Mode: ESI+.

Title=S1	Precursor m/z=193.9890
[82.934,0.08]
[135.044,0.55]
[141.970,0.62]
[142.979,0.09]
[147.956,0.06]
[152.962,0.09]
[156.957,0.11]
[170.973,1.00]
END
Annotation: Likely inorganic or metal-containing ion. Estimated probability 0.80. tR 1.9 min.

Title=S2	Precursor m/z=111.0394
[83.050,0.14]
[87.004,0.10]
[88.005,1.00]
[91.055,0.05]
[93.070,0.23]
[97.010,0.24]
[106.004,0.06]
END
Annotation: Formula: undetermined. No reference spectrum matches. tR 1.9 min.

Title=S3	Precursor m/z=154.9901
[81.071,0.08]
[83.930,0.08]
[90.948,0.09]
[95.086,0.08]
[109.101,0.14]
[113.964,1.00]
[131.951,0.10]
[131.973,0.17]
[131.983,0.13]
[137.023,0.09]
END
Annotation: Likely inorganic or metal-containing ion. Estimated probability 0.80. tR 1.9 min.

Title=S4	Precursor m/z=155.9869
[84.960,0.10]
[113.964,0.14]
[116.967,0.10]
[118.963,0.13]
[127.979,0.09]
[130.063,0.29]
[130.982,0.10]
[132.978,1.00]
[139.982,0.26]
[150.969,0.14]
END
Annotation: Likely inorganic or metal-containing ion. Estimated probability 0.65. tR 1.7 min.

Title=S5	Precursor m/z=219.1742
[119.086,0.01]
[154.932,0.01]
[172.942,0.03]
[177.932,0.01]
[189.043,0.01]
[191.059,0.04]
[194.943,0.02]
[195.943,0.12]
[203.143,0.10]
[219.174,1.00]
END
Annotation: Tentative composition C15H23O+. tR 1.8 min.

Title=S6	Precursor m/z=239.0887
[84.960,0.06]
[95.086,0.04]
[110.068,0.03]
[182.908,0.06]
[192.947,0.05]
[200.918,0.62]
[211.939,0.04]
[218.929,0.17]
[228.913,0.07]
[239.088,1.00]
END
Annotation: Likely inorganic or metal-containing ion. Estimated probability 0.80. tR 1.8 min.

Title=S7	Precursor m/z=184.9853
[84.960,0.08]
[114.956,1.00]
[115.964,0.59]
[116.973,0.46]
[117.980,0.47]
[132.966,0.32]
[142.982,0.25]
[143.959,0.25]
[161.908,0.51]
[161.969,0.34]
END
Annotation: Likely inorganic or metal-containing ion. Estimated probability 0.80. tR 1.8 min.

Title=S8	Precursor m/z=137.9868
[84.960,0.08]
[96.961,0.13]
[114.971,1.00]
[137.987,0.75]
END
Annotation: Likely inorganic or metal-containing ion. Estimated probability 0.80. tR 2.0 min.

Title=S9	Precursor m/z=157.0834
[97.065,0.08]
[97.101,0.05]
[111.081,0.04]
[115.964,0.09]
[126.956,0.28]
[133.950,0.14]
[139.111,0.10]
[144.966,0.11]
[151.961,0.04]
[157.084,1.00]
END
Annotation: Formula: undetermined. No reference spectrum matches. tR 1.8 min.

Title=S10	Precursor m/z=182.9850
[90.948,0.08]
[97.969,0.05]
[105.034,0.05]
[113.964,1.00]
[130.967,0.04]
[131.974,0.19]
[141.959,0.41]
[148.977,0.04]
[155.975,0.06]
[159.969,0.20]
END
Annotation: Likely inorganic or metal-containing ion. Estimated probability 0.80. tR 1.8 min.

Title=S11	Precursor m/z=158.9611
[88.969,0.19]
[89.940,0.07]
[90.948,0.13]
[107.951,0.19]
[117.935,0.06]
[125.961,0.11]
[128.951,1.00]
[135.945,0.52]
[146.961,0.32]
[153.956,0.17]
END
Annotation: Likely inorganic or metal-containing ion. Estimated probability 0.80. tR 1.7 min.

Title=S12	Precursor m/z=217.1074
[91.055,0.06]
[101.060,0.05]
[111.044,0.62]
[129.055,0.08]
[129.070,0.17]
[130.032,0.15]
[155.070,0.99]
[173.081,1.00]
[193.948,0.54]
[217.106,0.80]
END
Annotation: Tentative composition C10H17O5+. This spectrum alone may not be enough to confirm it. Estimated probability 0.66. tR 1.9 min.
Structure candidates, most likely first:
  bis(2-hydroxyethyl) hexanedioate, O=C(CCCCC(=O)OCCO)OCCO as [M+H-H2O]+: 0.09
  Lactone G (AA-DEG), O=C1CCCCC(=O)OCCOCCO1 as [M+H]+: 0.09
  6-[2-(2-hydroxyethoxy)ethoxy]-6-oxohexanoic acid, O=C(O)CCCCC(=O)OCCOCCO as [M+H-H2O]+: 0.06
  none of these: 0.76

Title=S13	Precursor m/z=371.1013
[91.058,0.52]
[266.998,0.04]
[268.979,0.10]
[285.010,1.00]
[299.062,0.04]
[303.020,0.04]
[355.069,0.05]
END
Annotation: Likely siloxane background ion. Estimated probability 0.95. tR 1.7 min.

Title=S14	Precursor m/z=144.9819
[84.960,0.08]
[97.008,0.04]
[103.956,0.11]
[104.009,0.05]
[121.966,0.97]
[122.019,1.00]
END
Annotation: Likely inorganic or metal-containing ion. Estimated probability 0.80. tR 1.9 min.

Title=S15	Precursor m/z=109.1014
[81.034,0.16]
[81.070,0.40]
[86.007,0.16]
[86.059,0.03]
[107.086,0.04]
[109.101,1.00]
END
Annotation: Precursor loses C2H4 to 81.070. Tentative composition C8H13+. Estimated probability 0.61. tR 2.0 min.

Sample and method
Sample origin: Streptomyces albus
Instrument: Q Exactive
Preparation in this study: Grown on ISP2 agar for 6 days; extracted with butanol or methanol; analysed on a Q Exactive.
Time: 6 days
Medium: ISP2 agar
Strain: ATCC 21838
Title: Streptomyces albus ATCC 21838
